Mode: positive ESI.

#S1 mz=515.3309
[76.975, 3] / [111.114, 4] / [133.085, 12] (C6H13O3+) / [134.089, 3] / [141.163, 4] (C10H21+) / [151.091, 3] / [177.112, 11] (C8H17O4+) / [178.094, 3] / [195.119, 4] / [197.217, 4] / [217.113, 3] / [218.949, 3] / [221.133, 6] / [239.146, 25] / [241.253, 7] (C16H33O+) / [285.274, 9] / [286.275, 4] / [329.302, 4] / [349.228, 4] / [397.268, 6] / [435.366, 100] (C24H51O6+) / [436.370, 27] / [437.369, 5] / [439.288, 4] / [454.301, 3] / [495.334, 4] / [512.335, 7] / [513.356, 19]
ID: Tentatively CCCCCCCCCCCCCCOCCOCCOCCOCCOCCOS(=O)(=O)O or a related isomer (C24H50O9S, [M+H]+). Class: Organic sulfuric acids and derivatives. Retention 447 s.
Chance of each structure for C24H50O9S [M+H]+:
CCCCCCCCCCCCCCOCCOCCOCCOCCOCCOS(=O)(=O)O 0.58
other 0.42

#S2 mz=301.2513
[95.053, 5] / [98.062, 5] / [102.055, 12] (C4H8NO2+) / [109.101, 5] (C8H13+) / [113.059, 5] (C6H9O2+) / [119.081, 6] (C4H11N2O2+) / [120.088, 4] / [125.094, 5] (C8H13O+) / [127.108, 4] / [171.114, 5] / [188.114, 4] / [189.163, 4] (C14H21+) / [193.135, 5] / [225.218, 4] (C15H29O+) / [226.216, 100] (C14H28NO+) / [227.217, 27] / [240.219, 9] / [249.177, 4] / [263.242, 5] / [266.253, 4] / [275.253, 8] / [281.148, 4] / [284.219, 26] (C16H30NO3+) / [285.180, 4] / [285.227, 7] / [285.283, 9] / [299.305, 4] / [301.247, 35] (precursor)
ID: C16H33N2O3+; most likely C16H32N2O3 as [M+H]+. No structure assigned. Class: Carboxylic acids and derivatives. A better scan would help confirm this. Retention 271 s.
Chance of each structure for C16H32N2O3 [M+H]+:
2-[2-(dodecanoylamino)ethylamino]acetic acid, CCCCCCCCCCCC(=O)NCCNCC(=O)O 0.13
other 0.87

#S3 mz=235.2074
[95.084, 17] (C7H11+) / [100.084, 8] / [105.066, 13] / [107.085, 12] (C8H11+) / [109.098, 22] / [121.100, 27] (C9H13+) / [122.104, 12] / [123.116, 16] (C9H15+) / [131.018, 7] / [131.086, 9] / [135.115, 29] (C10H15+) / [136.119, 9] / [137.130, 16] (C10H17+) / [140.064, 7] / [147.117, 16] (C11H15+) / [149.132, 11] (C11H17+) / [151.146, 23] (C11H19+) / [153.127, 11] (C10H17O+) / [161.130, 13] (C12H17+) / [175.148, 11] (C13H19+) / [177.166, 9] / [189.158, 9] / [191.178, 29] (C14H23+) / [215.179, 10] / [217.194, 76] (C16H25+) / [218.197, 22] / [219.209, 12] / [235.205, 100] (precursor)
ID: Ion formula probably C16H27O+. Retention 347 s.

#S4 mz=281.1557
[91.056, 10] / [105.071, 9] (C8H9+) / [107.047, 24] (C7H7O+) / [115.052, 15] (C9H7+) / [117.070, 22] (C9H9+) / [123.042, 18] (C7H7O2+) / [129.070, 10] (C10H9+) / [133.063, 47] (C9H9O+) / [143.085, 9] (C11H11+) / [145.065, 15] (C10H9O+) / [147.041, 16] / [147.079, 17] (C10H11O+) / [161.096, 9] (C11H13O+) / [165.131, 10] / [169.061, 11] / [171.117, 21] (C13H15+) / [177.095, 8] / [181.073, 12] / [198.065, 9] / [199.080, 28] / [205.195, 9] / [207.079, 9] (C15H11O+) / [211.076, 50] (C14H11O2+) / [225.093, 15] / [238.213, 9] / [247.239, 9] / [263.163, 11] / [281.152, 100] (precursor)
ID: Ion formula probably C19H21O2+. A better scan would help confirm this. Retention 271 s.
Chance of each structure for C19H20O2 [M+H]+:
4-O-Methylhonokiol, C=CCc1ccc(O)c(-c2ccc(OC)c(CC=C)c2)c1 0.17
Oc1ccc2cc1Oc1ccc(cc1)CC=CCCCC2 0.04
Oc1ccc2cc1Cc1cc(ccc1O)C21CCCCC1 0.03
other 0.76

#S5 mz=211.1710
[85.995, 4] / [93.072, 7] / [95.084, 6] (C7H11+) / [99.041, 15] / [105.032, 14] / [105.068, 14] (C8H9+) / [107.082, 14] / [109.099, 8] (C8H13+) / [111.080, 8] (C7H11O+) / [113.058, 11] (C6H9O2+) / [119.085, 20] / [122.057, 4] / [123.076, 8] / [125.096, 7] (C8H13O+) / [133.100, 19] (C10H13+) / [135.116, 100] (C10H15+) / [136.119, 23] / [138.099, 7] / [141.090, 10] (C8H13O2+) / [147.117, 7] (C11H15+) / [149.131, 8] (C11H17+) / [153.126, 15] (C10H17O+) / [155.104, 8] / [175.146, 48] (C13H19+) / [176.150, 19] / [193.157, 18] (C13H21O+) / [195.101, 7] / [209.192, 7]
ID: Ion formula probably C13H23O2+. Retention 234 s.

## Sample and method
Sample origin: Homo sapiens
MS platform: maXis
Preparation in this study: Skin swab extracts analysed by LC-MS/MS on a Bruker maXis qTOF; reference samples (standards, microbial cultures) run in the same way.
Sample: material: skin swab
Project: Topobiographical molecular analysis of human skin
